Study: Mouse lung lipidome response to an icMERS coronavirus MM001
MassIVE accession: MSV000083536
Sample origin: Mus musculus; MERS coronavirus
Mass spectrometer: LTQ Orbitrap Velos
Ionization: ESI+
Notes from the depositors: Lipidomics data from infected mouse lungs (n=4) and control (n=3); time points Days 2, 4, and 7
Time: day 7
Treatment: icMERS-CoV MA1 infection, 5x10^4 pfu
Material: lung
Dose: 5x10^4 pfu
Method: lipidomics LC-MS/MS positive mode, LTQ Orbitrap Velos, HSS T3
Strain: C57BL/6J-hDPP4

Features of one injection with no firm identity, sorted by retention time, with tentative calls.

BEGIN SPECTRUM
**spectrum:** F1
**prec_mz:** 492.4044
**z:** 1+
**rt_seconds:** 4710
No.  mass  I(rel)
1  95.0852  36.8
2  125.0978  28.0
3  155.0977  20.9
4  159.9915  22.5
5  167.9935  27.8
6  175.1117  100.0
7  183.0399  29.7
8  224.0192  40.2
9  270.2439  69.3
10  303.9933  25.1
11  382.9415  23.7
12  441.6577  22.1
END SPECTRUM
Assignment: Best ion formula, uncertain: C30H54NO4+.

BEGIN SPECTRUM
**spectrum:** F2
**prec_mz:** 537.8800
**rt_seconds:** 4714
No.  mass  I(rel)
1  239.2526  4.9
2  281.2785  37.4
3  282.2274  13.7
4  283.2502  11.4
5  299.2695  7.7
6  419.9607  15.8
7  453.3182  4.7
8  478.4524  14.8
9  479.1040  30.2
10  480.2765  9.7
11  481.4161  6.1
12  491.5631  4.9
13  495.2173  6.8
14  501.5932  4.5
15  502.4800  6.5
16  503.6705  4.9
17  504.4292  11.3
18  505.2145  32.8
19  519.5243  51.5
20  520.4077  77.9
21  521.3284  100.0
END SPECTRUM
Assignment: Reads as inorganic or metal-containing ion. A better scan would help confirm this. (p = 0.78)

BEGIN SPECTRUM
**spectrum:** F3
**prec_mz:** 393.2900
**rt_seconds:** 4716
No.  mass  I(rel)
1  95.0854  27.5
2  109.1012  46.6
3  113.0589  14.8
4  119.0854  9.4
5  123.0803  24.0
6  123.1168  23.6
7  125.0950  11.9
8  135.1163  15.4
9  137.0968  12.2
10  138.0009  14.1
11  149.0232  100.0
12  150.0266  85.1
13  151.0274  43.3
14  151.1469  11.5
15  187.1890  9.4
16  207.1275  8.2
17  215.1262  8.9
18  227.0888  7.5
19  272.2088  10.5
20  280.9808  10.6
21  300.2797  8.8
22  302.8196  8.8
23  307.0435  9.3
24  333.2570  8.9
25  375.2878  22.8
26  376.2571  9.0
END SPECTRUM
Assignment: Fragments with one fitting formula: 137.0968 C9H13O+, 135.1163 C10H15+, 123.1168 C9H15+, 119.0854 C9H11+, 109.1012 C8H13+, 95.0854 C7H11+.

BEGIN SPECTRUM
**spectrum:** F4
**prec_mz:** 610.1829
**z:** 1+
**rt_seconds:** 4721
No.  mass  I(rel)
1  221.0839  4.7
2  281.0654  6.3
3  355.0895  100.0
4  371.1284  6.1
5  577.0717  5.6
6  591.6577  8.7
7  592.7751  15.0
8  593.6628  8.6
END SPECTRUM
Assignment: Reads as siloxane background ion. A better scan would help confirm this. (p = 0.93)

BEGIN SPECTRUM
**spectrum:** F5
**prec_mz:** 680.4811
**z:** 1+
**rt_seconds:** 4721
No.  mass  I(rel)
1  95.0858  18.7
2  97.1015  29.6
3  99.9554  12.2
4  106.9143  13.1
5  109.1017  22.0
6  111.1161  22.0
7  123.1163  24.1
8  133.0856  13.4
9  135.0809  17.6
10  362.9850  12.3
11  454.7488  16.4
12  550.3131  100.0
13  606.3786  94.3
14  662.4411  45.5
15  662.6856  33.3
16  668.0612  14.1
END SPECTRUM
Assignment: Fragments with one fitting formula: 135.0809 C9H11O+, 123.1163 C9H15+, 111.1161 C8H15+, 109.1017 C8H13+, 97.1015 C7H13+, 95.0858 C7H11+.

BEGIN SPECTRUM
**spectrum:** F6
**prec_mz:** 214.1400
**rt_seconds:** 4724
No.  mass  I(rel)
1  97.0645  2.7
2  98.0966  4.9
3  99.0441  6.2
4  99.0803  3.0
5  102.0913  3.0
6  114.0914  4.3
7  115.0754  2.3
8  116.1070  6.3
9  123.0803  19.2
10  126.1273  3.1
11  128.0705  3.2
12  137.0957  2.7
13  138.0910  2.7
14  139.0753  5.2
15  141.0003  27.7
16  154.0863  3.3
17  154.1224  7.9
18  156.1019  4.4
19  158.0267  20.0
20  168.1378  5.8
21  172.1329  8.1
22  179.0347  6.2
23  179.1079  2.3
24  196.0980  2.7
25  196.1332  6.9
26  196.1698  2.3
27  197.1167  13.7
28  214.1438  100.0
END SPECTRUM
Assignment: Unassigned.

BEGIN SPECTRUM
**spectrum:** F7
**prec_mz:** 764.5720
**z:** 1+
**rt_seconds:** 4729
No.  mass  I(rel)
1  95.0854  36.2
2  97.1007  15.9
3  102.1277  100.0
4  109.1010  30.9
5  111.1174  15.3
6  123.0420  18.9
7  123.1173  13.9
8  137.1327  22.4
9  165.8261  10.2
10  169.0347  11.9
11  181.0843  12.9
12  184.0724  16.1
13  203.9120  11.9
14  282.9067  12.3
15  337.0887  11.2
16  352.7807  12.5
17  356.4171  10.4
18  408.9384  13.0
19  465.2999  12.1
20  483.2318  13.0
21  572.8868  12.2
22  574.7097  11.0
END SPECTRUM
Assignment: Fragments with one fitting formula: 137.1327 C10H17+, 123.1173 C9H15+, 111.1174 C8H15+, 109.1010 C8H13+, 102.1277 C6H16N+, 97.1007 C7H13+, 95.0854 C7H11+.

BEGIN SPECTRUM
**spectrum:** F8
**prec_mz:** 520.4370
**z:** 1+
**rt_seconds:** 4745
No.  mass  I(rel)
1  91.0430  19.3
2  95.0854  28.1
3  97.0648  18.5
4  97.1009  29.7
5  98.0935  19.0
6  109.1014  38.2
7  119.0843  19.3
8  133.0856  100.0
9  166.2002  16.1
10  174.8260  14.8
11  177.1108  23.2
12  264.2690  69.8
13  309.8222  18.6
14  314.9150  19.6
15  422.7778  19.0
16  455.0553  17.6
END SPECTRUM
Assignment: Formula candidates: C32H58NO4+, score 0.30. Fragments with one fitting formula: 109.1014 C8H13+, 97.1009 C7H13+, 95.0854 C7H11+.
